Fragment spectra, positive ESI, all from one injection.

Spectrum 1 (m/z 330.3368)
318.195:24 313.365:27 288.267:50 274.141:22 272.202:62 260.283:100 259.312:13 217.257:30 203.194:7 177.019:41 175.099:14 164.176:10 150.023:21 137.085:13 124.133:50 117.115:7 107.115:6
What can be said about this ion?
Best ion formula, uncertain: C20H44NO2+. Much of the strong signal is not assigned to this ion. RT 28.1 min.

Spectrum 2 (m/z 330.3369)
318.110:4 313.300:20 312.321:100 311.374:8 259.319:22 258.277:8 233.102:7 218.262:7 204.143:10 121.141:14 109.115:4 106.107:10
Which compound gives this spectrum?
Best ion formula, uncertain: C20H44NO2+. Much of the strong signal is not assigned to this ion. RT 28.0 min.

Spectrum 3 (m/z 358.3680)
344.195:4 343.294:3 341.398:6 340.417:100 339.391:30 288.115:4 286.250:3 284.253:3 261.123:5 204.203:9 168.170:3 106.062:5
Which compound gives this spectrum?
Best ion formula, uncertain: C22H48NO2+. Much of the strong signal is not assigned to this ion. RT 28.1 min.

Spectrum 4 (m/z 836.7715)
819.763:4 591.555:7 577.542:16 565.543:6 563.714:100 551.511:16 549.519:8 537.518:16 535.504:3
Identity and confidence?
Best ion formula, uncertain: C52H102NO6+. RT 28.1 min.

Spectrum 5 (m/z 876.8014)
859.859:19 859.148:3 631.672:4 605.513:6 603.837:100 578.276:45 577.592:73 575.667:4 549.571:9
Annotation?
Ion formula C55H106NO6+; adduct and structure open. This scan alone may not settle the call. Much of the strong signal is not assigned to this ion. RT 28.2 min.

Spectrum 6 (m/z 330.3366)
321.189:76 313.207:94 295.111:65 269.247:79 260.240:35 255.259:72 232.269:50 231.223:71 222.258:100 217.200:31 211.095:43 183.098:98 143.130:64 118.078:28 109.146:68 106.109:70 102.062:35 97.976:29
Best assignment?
Best ion formula, uncertain: C20H44NO2+. Much of the strong signal is not assigned to this ion. RT 28.3 min.

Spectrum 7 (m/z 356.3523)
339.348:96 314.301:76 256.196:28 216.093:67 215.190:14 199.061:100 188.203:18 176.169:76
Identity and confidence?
Best ion formula, uncertain: C22H46NO2+. RT 28.3 min.

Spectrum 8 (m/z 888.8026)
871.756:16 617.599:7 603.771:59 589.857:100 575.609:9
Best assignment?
Best ion formula, uncertain: C56H106NO6+. Much of the strong signal is not assigned to this ion. RT 28.0 min.

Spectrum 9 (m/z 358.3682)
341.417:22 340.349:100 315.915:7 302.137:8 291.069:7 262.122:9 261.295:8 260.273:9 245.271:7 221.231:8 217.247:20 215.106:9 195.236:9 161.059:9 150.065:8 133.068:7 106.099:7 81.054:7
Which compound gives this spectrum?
Best ion formula, uncertain: C22H48NO2+. RT 28.0 min.

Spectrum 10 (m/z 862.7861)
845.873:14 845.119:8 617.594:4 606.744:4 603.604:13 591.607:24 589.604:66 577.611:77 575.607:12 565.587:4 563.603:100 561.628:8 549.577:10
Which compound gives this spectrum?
Best ion formula, uncertain: C54H104NO6+. This scan alone may not settle the call. RT 28.1 min.

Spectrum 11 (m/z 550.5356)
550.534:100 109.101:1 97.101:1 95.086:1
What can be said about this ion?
Best ion formula, uncertain: C39H68N+. RT 28.0 min.
Peak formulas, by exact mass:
  550.534 C39H68N+ precursor
  109.101 C8H13+
  97.101 C7H13+
  95.086 C7H11+

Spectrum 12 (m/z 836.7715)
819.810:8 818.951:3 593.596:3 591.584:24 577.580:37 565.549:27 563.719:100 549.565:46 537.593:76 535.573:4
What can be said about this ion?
Best ion formula, uncertain: C52H102NO6+. RT 27.9 min.

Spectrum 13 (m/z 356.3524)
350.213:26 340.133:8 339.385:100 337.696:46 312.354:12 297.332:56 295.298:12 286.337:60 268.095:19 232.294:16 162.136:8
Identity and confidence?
Best ion formula, uncertain: C22H46NO2+. Much of the strong signal is not assigned to this ion. RT 28.1 min.

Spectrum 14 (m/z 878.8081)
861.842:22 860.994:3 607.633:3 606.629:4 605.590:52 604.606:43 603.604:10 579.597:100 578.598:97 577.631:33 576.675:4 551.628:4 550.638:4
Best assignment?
Best ion formula, uncertain: C55H106NO6+. The selected precursor is its M+2 isotope peak. RT 28.2 min.

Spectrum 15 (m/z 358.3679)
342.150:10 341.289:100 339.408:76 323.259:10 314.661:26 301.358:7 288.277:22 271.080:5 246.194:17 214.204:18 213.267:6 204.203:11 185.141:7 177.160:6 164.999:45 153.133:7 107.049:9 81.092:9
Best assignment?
Best ion formula, uncertain: C22H48NO2+. RT 28.3 min.

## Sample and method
Species: Homo sapiens
MS platform: LTQ Orbitrap Velos
Treatment: viral protein NSP5 C145A mutant plasmid
Material: cells
Strain: HEK293T
Time: 48 h
Data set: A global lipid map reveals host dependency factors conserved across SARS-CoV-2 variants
